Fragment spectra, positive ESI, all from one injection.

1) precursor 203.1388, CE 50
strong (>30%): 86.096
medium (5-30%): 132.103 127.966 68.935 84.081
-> Ion C9H19N2O3+, likely [M+H]+ of C9H18N2O3; structure open. Class: Carboxylic acids and derivatives. Confidence 0.78. Retention 1085 s.
Peak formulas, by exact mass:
86.096 C5H12N+
84.081 C5H10N+
Structure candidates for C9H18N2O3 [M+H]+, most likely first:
Ala-Ile, CCC(C)C(NC(=O)C(C)N)C(=O)O (29%)
Ala-Leu, CC(C)CC(NC(=O)C(C)N)C(=O)O (11%)
something else (60%)

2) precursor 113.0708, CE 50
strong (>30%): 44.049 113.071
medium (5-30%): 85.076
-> Ion formula probably C5H9N2O+. Confidence 0.86. Retention 1085 s.
Peak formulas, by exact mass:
113.071 precursor
85.076 C4H9N2+ (loss of CO)
44.049 C2H6N+ (loss of C3H3NO)

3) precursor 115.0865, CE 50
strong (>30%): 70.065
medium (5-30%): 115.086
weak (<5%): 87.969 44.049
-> Ion C5H11N2O+, likely [M+H]+ of C5H10N2O; structure open. Class: Carboxylic acids and derivatives. Confidence 0.83. Retention 1085 s.
Peak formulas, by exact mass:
115.086 precursor
70.065 C4H8N+ (loss of CH3NO)
Structure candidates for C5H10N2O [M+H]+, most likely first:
prolinamide, NC(=O)C1CCCN1 (32%)
3-aminopiperidin-2-one, NC1CCCNC1=O (3%)
something else (65%)

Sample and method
Species: Escherichia coli
Instrument: Thermo Orbitrap Exploris 240
Strain: clinical isolate
Treatment: untreated growth control
Material: culture supernatant
Time: 2 h
Run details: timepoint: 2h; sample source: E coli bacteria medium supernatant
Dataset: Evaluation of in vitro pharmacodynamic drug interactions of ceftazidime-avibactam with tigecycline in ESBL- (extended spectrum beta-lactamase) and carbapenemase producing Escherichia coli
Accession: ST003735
